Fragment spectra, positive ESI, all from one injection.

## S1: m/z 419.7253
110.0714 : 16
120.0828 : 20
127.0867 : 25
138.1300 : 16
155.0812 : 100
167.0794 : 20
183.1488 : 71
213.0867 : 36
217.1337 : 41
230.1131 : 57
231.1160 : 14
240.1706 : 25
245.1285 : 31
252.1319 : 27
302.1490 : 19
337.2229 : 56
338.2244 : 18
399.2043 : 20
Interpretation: Low-mass fragments fit 138.1300 C9H16N+. RT = 273 s

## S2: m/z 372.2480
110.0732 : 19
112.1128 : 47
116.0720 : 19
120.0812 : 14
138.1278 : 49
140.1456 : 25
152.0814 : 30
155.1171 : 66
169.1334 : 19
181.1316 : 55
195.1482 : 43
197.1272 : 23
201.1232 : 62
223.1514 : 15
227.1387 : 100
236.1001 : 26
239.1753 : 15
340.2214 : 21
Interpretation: Precursor loses CH4O to 340.2214. Low-mass fragments fit 140.1456 C9H18N+, 116.0720 C5H10NO2+, 112.1128 C7H14N+. Ranked ion formulas (unconfirmed): C18H34N3O5+ (86% of fragment height). RT = 274 s

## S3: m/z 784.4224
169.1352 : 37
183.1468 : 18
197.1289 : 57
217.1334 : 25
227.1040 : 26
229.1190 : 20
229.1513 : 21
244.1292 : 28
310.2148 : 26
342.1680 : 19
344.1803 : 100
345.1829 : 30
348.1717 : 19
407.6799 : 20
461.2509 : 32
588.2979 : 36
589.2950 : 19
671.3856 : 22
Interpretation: Ion C39H58N7O10+, likely [M+H]+ of C39H57N7O10; structure open. Class: Carboxylic acids and derivatives. This scan alone may not settle the call. (p = 0.90). RT = 308 s.
Assigned peaks: 169.1352 = C9H17N2O+; 197.1289 = C10H17N2O2+; 217.1334 = C13H17N2O+
Possible structures for C39H57N7O10 [M+H]+ (probability): CC(C)C(NC(=O)C(CCC(=O)O)NC(=O)C1CCCN1C(=O)C(Cc1ccccc1)NC(=O)C1CCCN1C(=O)C(NC(=O)C1CCCN1)C(C)C)C(=O)O (in silico) 6%; CC(C)C(N)C(=O)N1CCCC1C(=O)N1CCCC1C(=O)NC(Cc1ccccc1)C(=O)N1CCCC1C(=O)NC(CCC(=O)O)C(=O)NC(C(=O)O)C(C)C (in silico) 4%; something else 90%

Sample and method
Mass spectrometer: maxis
Preparation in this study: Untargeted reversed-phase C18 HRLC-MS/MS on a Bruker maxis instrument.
Study design: Untargeted metabolomics of two growth media, cation-adjusted Mueller-Hinton broth and RPMI, each with or without Staphylococcus aureus. The design compares culture against medium-only controls in each medium.
Medium: RPMI
Run type: medium control
Project: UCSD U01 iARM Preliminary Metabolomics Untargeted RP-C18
Tags: UCSD U01
